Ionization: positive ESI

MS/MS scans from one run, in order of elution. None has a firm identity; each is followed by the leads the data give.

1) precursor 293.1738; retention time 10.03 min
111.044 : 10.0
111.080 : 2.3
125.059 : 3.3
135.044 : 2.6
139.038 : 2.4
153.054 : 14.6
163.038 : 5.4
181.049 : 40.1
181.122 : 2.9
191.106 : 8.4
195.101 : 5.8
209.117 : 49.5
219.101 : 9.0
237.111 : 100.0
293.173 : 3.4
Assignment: C17H25O4+; most likely C17H24O4 as [M+H]+. No structure assigned.
Fragment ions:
  111.044 = C6H7O2+
  153.054 = C8H9O3+
  163.038 = C9H7O3+
  181.049 = C9H9O4+
  191.106 = C12H15O2+
  195.101 = C11H15O3+ (loss of C6H10O)
  209.117 = C12H17O3+ (loss of C5H8O)
  219.101 = C13H15O3+ (loss of C4H10O)
  237.111 = C13H17O4+ (loss of C4H8)
  293.173 = precursor

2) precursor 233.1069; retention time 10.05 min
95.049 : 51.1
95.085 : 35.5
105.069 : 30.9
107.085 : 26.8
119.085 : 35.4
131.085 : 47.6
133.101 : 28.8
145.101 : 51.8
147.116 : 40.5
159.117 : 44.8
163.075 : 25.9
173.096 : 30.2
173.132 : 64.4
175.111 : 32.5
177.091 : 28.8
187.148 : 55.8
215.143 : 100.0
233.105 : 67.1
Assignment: Best ion formula, uncertain: C16H13N2+. The call may need more than this one scan.

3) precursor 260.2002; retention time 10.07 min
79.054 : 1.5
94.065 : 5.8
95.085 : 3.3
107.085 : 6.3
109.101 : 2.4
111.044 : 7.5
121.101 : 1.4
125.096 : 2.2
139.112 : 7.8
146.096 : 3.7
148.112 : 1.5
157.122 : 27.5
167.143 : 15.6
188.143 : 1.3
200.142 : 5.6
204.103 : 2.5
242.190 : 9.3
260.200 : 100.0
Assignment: The ion is C17H26NO+.
Fragment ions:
  79.054 = C6H7+
  94.065 = C6H8N+
  95.085 = C7H11+
  107.085 = C8H11+
  109.101 = C8H13+
  125.096 = C8H13O+
  139.112 = C9H15O+
  146.096 = C10H12N+
  148.112 = C10H14N+
  167.143 = C11H19O+ (loss of C6H7N)
  188.143 = C13H18N+ (loss of C4H8O)
  200.142 = C14H18N+ (loss of C3H8O)
  242.190 = C17H24N+ (loss of H2O)
  260.200 = precursor

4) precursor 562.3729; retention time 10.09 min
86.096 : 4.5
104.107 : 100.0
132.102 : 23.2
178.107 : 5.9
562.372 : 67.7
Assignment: [M+H]+ of C32H51NO7; a weak lead is LDGCC 22:6, CCC=CCC=CCC=CCC=CCC=CCC=CCCC(=O)OCC(O)COC(OCC[N+](C)(C)C)C(=O)[O-] or something close to it. Likely class: Glycerolipids.
Ranked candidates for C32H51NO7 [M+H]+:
  LDGCC 22:6, CCC=CCC=CCC=CCC=CCC=CCC=CCCC(=O)OCC(O)COC(OCC[N+](C)(C)C)C(=O)[O-], p=66%
  CCC=CCC=CCC=CCC=CCC=CCC=CCCC(=O)OC(CO)COC(OCC[N+](C)(C)C)C(=O)[O-] (in silico), p=3%
  other, p=31%
Fragment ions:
  86.096 = C5H12N+
  104.107 = C5H14NO+
  132.102 = C6H14NO2+
  178.107 = C7H16NO4+
  562.372 = precursor

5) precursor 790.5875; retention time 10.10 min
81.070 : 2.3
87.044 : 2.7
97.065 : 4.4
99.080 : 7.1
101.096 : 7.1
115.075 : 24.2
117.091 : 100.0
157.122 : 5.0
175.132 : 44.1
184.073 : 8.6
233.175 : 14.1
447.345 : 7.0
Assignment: Likely CC(O)COC(C)COC(C)COC(C)COC(C)COC(C)COC(C)COC(C)COC(C)COC(C)COC(C)COC(C)COC(C)CO (C39H80O14, [M+NH4]+). Likely class: Organooxygen compounds.
Ranked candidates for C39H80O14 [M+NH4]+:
  CC(O)COC(C)COC(C)COC(C)COC(C)COC(C)COC(C)COC(C)COC(C)COC(C)COC(C)COC(C)COC(C)CO, p=76%
  other, p=24%
Fragment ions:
  97.065 = C6H9O+
  99.080 = C6H11O+
  101.096 = C6H13O+
  115.075 = C6H11O2+
  117.091 = C6H13O2+
  157.122 = C9H17O2+
  175.132 = C9H19O3+
  233.175 = C12H25O4+

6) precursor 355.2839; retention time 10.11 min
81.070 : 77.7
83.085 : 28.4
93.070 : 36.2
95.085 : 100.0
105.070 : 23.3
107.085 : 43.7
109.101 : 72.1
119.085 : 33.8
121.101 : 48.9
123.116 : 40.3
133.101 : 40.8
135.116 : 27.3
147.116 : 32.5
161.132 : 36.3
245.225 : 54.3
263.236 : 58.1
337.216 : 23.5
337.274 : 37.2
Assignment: C21H39O4+; most likely C21H38O4 as [M+H]+. No structure assigned.
Fragment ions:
  81.070 = C6H9+
  83.085 = C6H11+
  93.070 = C7H9+
  95.085 = C7H11+
  105.070 = C8H9+
  107.085 = C8H11+
  109.101 = C8H13+
  119.085 = C9H11+
  123.116 = C9H15+
  135.116 = C10H15+
  147.116 = C11H15+
  161.132 = C12H17+
  245.225 = C18H29+
  263.236 = C18H31O+ (loss of C3H8O3)
  337.274 = C21H37O3+ (loss of H2O)

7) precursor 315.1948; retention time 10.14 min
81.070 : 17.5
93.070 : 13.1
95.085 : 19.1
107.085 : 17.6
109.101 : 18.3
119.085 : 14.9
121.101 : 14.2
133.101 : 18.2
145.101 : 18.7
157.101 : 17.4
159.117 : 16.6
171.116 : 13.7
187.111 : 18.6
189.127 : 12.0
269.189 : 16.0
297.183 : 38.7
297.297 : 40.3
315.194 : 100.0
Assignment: The ion is C20H27O3+.
Fragment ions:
  81.070 = C6H9+
  93.070 = C7H9+
  95.085 = C7H11+
  107.085 = C8H11+
  109.101 = C8H13+
  119.085 = C9H11+
  157.101 = C12H13+
  159.117 = C12H15+
  171.116 = C13H15+
  187.111 = C13H15O+
  189.127 = C13H17O+
  269.189 = C19H25O+ (loss of CH2O2)
  297.183 = C20H25O2+ (loss of H2O)
  315.194 = precursor

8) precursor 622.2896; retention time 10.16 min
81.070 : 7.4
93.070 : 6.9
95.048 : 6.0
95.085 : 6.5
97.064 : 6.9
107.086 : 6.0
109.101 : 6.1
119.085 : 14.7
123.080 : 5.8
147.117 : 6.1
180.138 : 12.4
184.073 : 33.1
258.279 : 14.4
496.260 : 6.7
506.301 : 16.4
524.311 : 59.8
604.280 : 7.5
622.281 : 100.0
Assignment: Neutral losses: H2O to 604.280. Fragments with one fitting formula: 147.117 C11H15+, 123.080 C8H11O+, 119.085 C9H11+, 109.101 C8H13+, 107.086 C8H11+, 97.064 C6H9O+, 95.085 C7H11+, 95.048 C6H7O+, 93.070 C7H9+, 81.070 C6H9+. Tentative formulas, best first: C33H46NNaO7P+, score 0.17; C35H45NO7P+, score 0.14.

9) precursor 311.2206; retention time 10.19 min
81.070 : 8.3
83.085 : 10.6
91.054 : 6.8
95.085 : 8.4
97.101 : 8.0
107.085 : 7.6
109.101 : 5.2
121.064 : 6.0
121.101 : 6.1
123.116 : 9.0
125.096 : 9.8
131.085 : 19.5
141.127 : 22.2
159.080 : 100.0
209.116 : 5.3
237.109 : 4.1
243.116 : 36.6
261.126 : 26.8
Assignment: Best ion formula, uncertain: C18H31O4+.
Fragment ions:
  81.070 = C6H9+
  83.085 = C6H11+
  91.054 = C7H7+
  95.085 = C7H11+
  97.101 = C7H13+
  107.085 = C8H11+
  109.101 = C8H13+
  121.064 = C8H9O+
  123.116 = C9H15+
  125.096 = C8H13O+
  131.085 = C10H11+
  141.127 = C9H17O+
  159.080 = C11H11O+
  209.116 = C12H17O3+

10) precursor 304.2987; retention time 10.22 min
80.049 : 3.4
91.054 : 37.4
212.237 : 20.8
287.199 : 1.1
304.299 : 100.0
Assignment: C21H38N+; most likely C21H38N as [M]+. No structure assigned. Likely class: Benzene and substituted derivatives.
Ranked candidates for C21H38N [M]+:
  Benzododecinium, CCCCCCCCCCCC[N+](C)(C)Cc1ccccc1, p=30%
  benzyl-dodecan-2-yl-dimethylazanium, CCCCCCCCCCC(C)[N+](C)(C)Cc1ccccc1, p=5%
  other, p=65%
Fragment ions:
  80.049 = C5H6N+
  91.054 = C7H7+
  212.237 = C14H30N+ (loss of C7H8)
  304.299 = precursor

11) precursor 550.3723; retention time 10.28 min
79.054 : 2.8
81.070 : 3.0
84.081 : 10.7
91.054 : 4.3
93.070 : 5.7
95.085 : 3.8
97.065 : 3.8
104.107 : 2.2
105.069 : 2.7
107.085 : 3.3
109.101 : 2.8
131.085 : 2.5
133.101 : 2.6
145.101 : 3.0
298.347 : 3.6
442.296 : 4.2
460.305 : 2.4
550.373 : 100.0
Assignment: Best ion formula, uncertain: C31H52NO7+. A better scan would help confirm this.
Fragment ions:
  79.054 = C6H7+
  81.070 = C6H9+
  84.081 = C5H10N+
  91.054 = C7H7+
  93.070 = C7H9+
  95.085 = C7H11+
  97.065 = C6H9O+
  104.107 = C5H14NO+
  105.069 = C8H9+
  107.085 = C8H11+
  109.101 = C8H13+
  131.085 = C10H11+
  298.347 = C20H44N+
  460.305 = C27H42NO5+ (loss of C4H10O2)
  550.373 = precursor

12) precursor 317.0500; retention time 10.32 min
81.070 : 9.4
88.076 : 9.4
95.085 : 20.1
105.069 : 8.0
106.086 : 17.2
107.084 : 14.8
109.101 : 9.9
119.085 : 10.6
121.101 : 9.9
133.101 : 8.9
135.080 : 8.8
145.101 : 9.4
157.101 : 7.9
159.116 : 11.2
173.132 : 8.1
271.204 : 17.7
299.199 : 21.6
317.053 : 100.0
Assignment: Fragments with one fitting formula: 109.101 C8H13+, 106.086 C4H12NO2+, 105.069 C8H9+, 95.085 C7H11+, 88.076 C4H10NO+, 81.070 C6H9+.

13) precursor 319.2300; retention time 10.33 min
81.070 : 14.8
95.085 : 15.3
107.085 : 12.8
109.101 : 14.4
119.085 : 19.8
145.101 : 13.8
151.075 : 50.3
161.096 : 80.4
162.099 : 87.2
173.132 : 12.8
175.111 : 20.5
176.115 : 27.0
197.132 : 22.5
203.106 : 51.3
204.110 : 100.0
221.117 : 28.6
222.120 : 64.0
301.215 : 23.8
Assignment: Fragments with one fitting formula: 119.085 C9H11+, 109.101 C8H13+, 107.085 C8H11+, 95.085 C7H11+, 81.070 C6H9+.

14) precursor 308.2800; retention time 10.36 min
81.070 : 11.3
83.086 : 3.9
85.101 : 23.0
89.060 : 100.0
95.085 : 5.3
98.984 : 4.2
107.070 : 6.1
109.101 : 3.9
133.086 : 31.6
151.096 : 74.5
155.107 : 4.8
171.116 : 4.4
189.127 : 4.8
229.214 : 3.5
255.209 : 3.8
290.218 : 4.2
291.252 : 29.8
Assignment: [M+NH4]+ of C16H34O4; a weak lead is 2-[2-(2-decoxyethoxy)ethoxy]ethanol, CCCCCCCCCCOCCOCCOCCO or something close to it. Likely class: Organooxygen compounds.
Ranked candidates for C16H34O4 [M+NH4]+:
  2-[2-(2-decoxyethoxy)ethoxy]ethanol, CCCCCCCCCCOCCOCCOCCO, p=54%
  2-[2-[2-(8-methylnonoxy)ethoxy]ethoxy]ethanol, CC(C)CCCCCCCOCCOCCOCCO, p=11%
  other, p=35%
Fragment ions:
  81.070 = C6H9+
  85.101 = C6H13+
  95.085 = C7H11+
  107.070 = C4H11O3+
  151.096 = C6H15O4+
  155.107 = C9H15O2+
  291.252 = C16H35O4+ (loss of NH3)

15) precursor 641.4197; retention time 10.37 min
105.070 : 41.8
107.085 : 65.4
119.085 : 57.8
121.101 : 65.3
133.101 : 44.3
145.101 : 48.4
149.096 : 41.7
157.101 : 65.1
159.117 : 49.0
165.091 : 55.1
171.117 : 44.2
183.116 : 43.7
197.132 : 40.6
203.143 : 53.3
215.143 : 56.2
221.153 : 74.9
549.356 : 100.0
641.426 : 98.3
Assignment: Tentative formulas, best first: C42H57O5+, score 0.61. The first would be C42H56O5 as [M+H]+. Under C42H57O5+: fragment formulas: 549.356 C35H49O5+, 221.153 C14H21O2+, 215.143 C15H19O+, 203.143 C14H19O+, 197.132 C15H17+, 183.116 C14H15+, 171.117 C13H15+, 165.091 C10H13O2+, 159.117 C12H15+, 157.101 C12H13+, 149.096 C10H13O+, 119.085 C9H11+, 107.085 C8H11+, 105.070 C8H9+.

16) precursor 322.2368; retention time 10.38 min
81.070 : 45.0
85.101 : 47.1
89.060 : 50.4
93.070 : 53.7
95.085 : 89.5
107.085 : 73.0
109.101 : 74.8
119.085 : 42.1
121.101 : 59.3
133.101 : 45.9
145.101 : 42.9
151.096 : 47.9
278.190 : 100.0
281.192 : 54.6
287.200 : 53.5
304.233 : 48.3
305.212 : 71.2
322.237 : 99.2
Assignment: C19H32NO3+; most likely C19H28O3 as [M+NH4]+. No structure assigned.
Fragment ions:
  81.070 = C6H9+
  85.101 = C6H13+
  93.070 = C7H9+
  95.085 = C7H11+
  107.085 = C8H11+
  109.101 = C8H13+
  119.085 = C9H11+
  287.200 = C19H27O2+ (loss of H2O + NH3)
  322.237 = precursor

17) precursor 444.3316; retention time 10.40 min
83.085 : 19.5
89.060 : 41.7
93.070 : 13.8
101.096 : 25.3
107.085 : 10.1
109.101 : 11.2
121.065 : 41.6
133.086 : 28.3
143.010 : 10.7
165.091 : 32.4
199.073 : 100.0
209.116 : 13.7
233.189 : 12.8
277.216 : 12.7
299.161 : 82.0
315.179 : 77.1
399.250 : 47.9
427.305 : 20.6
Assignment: The ion is C24H46NO6+.
Fragment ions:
  83.085 = C6H11+
  93.070 = C7H9+
  101.096 = C6H13O+
  107.085 = C8H11+
  109.101 = C8H13+
  121.065 = C8H9O+
  165.091 = C10H13O2+
  209.116 = C12H17O3+
  233.189 = C16H25O+
  315.179 = C16H27O6+
  427.305 = C24H43O6+ (loss of NH3)

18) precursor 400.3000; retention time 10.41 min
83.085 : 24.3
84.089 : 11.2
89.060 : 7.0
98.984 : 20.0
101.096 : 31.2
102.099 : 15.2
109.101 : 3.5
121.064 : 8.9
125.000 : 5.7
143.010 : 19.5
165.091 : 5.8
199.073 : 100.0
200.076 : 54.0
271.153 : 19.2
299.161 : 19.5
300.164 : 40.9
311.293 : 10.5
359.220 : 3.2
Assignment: Fragments with one fitting formula: 165.091 C10H13O2+, 121.064 C8H9O+, 101.096 C6H13O+, 89.060 C4H9O2+, 83.085 C6H11+.

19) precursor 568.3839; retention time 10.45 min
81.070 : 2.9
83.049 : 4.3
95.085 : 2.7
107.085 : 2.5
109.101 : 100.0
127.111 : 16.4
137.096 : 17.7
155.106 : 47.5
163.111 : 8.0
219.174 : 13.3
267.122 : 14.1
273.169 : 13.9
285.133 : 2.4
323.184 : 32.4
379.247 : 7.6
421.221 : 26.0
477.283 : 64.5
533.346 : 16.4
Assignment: C31H54NO8+; most likely C31H50O8 as [M+NH4]+. No structure assigned.
Fragment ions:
  83.049 = C5H7O+
  109.101 = C8H13+
  127.111 = C8H15O+
  137.096 = C9H13O+
  155.106 = C9H15O2+
  163.111 = C11H15O+
  219.174 = C15H23O+
  267.122 = C14H19O5+
  273.169 = C14H25O5+
  323.184 = C18H27O5+
  379.247 = C22H35O5+
  533.346 = C31H49O7+ (loss of H2O + NH3)

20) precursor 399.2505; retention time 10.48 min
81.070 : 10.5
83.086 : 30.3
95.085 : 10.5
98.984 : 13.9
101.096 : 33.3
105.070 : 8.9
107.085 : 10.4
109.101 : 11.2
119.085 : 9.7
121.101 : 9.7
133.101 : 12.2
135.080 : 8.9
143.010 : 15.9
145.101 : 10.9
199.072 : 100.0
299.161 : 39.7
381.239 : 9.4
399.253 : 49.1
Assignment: Likely Tri(butoxyethyl)phosphate, CCCCOCCOP(=O)(OCCOCCCC)OCCOCCCC (C18H39O7P, [M+H]+). Likely class: Organic phosphoric acids and derivatives.
Ranked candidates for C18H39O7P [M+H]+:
  Tri(butoxyethyl)phosphate, CCCCOCCOP(=O)(OCCOCCCC)OCCOCCCC, p=77%
  tris(6-hydroxyhexyl) phosphate, O=P(OCCCCCCO)(OCCCCCCO)OCCCCCCO, p=6%
  tris(3-hydroxyhexyl) phosphate, CCCC(O)CCOP(=O)(OCCC(O)CCC)OCCC(O)CCC, p=5%
  other, p=12%
Fragment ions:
  81.070 = C6H9+
  83.086 = C6H11+
  95.085 = C7H11+
  98.984 = H4O4P+
  101.096 = C6H13O+ (piece *CCOCCCC)
  105.070 = C8H9+
  107.085 = C8H11+
  109.101 = C8H13+
  119.085 = C9H11+
  135.080 = C9H11O+
  143.010 = C2H8O5P+
  199.072 = C6H16O5P+
  299.161 = C12H28O6P+ (piece *OP(=O)(OCCOCCCC)OCCOCCCC)
  381.239 = C18H38O6P+ (loss of H2O)
  399.253 = precursor

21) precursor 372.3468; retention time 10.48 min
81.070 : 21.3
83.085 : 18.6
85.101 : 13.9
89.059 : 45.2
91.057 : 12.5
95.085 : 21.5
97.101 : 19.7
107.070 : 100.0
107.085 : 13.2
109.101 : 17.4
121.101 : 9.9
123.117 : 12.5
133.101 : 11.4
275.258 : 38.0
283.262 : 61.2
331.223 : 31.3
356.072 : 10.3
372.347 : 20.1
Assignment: C22H46NO3+; most likely C22H42O3 as [M+NH4]+. No structure assigned.
Fragment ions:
  81.070 = C6H9+
  83.085 = C6H11+
  85.101 = C6H13+
  95.085 = C7H11+
  97.101 = C7H13+
  107.070 = C4H11O3+
  107.085 = C8H11+
  109.101 = C8H13+
  123.117 = C9H15+
  275.258 = C16H35O3+ (loss of C6H11N)
  283.262 = C18H35O2+ (loss of C4H11NO)
  372.347 = precursor

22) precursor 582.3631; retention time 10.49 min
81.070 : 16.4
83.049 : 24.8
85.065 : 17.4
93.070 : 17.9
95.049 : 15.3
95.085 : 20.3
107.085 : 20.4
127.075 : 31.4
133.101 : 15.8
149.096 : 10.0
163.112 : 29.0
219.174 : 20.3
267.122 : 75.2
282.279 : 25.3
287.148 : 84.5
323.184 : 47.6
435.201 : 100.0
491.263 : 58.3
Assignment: Best ion formula, uncertain: C31H52NO9+.
Fragment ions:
  81.070 = C6H9+
  83.049 = C5H7O+
  85.065 = C5H9O+
  93.070 = C7H9+
  95.049 = C6H7O+
  95.085 = C7H11+
  107.085 = C8H11+
  127.075 = C7H11O2+
  149.096 = C10H13O+
  163.112 = C11H15O+
  219.174 = C15H23O+
  267.122 = C14H19O5+
  282.279 = C18H36NO+
  287.148 = C14H23O6+
  323.184 = C18H27O5+

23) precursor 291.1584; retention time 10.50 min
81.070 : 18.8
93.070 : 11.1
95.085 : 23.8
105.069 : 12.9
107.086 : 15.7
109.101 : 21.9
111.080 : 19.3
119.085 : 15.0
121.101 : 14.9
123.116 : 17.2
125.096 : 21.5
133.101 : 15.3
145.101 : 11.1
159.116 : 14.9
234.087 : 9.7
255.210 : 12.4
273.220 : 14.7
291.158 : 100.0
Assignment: C17H23O4+; most likely C17H22O4 as [M+H]+. No structure assigned.
Fragment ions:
  81.070 = C6H9+
  93.070 = C7H9+
  95.085 = C7H11+
  105.069 = C8H9+
  107.086 = C8H11+
  109.101 = C8H13+
  111.080 = C7H11O+
  119.085 = C9H11+
  123.116 = C9H15+
  125.096 = C8H13O+
  159.116 = C12H15+
  291.158 = precursor

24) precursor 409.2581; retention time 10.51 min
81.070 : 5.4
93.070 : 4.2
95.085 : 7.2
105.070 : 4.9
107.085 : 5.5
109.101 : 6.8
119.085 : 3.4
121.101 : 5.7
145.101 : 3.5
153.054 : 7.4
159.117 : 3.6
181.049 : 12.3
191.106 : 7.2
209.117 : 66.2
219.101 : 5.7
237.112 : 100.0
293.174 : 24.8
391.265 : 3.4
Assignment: C23H37O6+; most likely C23H36O6 as [M+H]+. No structure assigned.
Fragment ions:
  81.070 = C6H9+
  93.070 = C7H9+
  95.085 = C7H11+
  105.070 = C8H9+
  107.085 = C8H11+
  109.101 = C8H13+
  153.054 = C8H9O3+
  181.049 = C9H9O4+
  191.106 = C12H15O2+
  209.117 = C12H17O3+
  219.101 = C13H15O3+
  237.112 = C13H17O4+
  293.174 = C17H25O4+

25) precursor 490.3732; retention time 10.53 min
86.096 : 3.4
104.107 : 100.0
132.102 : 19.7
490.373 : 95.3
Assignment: Likely LDGCC 16:0, CCCCCCCCCCCCCCCC(=O)OCC(O)COC(OCC[N+](C)(C)C)C(=O)[O-] or a close isomer (C26H51NO7, [M+H]+).
Ranked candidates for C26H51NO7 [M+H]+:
  LDGCC 16:0, CCCCCCCCCCCCCCCC(=O)OCC(O)COC(OCC[N+](C)(C)C)C(=O)[O-], p=84%
  other, p=16%
Fragment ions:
  104.107 = C5H14NO+
  132.102 = C6H14NO2+
  490.373 = precursor
